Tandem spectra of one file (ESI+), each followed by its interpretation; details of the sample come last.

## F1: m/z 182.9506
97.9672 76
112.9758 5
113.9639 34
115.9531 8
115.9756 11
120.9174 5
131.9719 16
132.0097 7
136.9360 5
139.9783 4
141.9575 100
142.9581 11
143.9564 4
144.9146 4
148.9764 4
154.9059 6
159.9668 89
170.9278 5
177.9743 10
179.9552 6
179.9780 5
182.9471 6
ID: Likely inorganic or metal-containing ion. tR 68 s.

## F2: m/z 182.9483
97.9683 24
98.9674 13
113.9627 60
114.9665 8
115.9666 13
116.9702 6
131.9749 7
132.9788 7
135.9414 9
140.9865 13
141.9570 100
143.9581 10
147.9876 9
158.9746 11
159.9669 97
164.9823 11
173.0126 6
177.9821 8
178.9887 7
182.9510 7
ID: Likely inorganic or metal-containing ion. tR 90 s.

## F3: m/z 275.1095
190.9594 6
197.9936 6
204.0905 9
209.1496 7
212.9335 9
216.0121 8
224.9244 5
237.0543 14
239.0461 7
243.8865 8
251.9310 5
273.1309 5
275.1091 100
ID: Best ion formula, uncertain: C10H20NaO7+. This ion alone may not settle the call. tR 103 s.

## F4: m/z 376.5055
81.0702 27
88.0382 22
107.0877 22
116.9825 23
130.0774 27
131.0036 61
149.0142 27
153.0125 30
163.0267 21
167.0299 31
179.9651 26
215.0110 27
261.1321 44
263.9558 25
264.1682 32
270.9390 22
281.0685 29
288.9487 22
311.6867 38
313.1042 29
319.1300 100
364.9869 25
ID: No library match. Formula: undetermined. Low-mass fragments fit 88.0382 C3H6NO2+, 81.0702 C6H9+. tR 146 s.

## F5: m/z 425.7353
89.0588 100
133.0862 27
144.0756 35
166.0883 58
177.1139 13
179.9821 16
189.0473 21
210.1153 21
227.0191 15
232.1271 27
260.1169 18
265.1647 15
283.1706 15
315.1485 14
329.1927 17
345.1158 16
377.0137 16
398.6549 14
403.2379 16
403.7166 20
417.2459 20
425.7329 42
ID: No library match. Formula: undetermined. Low-mass fragments fit 144.0756 C5H10N3O2+, 133.0862 C6H13O3+, 89.0588 C4H9O2+. Commonly read as 133.0862 (polyethylene glycol unit), 89.0588 (polyethylene glycol unit), though other structures fit. tR 197 s.

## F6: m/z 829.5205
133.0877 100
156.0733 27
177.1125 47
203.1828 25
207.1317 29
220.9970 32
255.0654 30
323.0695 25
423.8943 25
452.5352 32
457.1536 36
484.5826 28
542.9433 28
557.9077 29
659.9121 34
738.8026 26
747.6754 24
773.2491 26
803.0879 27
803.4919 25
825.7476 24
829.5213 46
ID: Best ion formula, uncertain: C36H78NO19+. The selected precursor is its M+1 isotope peak. tR 198 s.

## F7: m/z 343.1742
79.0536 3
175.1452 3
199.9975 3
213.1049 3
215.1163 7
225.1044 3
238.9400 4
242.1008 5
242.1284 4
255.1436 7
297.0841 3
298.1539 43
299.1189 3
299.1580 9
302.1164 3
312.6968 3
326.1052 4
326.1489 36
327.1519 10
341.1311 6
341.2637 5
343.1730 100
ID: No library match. Candidate ion formulas, none certain: C16H24N4NaO3+ 0.31. Low-mass fragments fit 79.0536 C6H7+. tR 211 s.

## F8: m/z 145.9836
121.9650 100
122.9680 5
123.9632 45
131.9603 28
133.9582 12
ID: Likely inorganic or metal-containing ion. tR 446 s.

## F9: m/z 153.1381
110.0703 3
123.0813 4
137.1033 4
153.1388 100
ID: Best ion formula, uncertain: C9H17N2+. tR 576 s.

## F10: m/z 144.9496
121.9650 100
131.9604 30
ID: Likely inorganic or metal-containing ion. tR 617 s.

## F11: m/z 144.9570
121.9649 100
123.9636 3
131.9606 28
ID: Likely inorganic or metal-containing ion. tR 630 s.

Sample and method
Organism or sample type: Homo sapiens
Mass spectrometer: maXis impact HD
Sample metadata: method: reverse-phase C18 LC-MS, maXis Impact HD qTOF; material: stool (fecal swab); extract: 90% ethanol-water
Study: American Gut Phase 1 - Metabolomics
Keywords: human, stool, fecal, metabolome
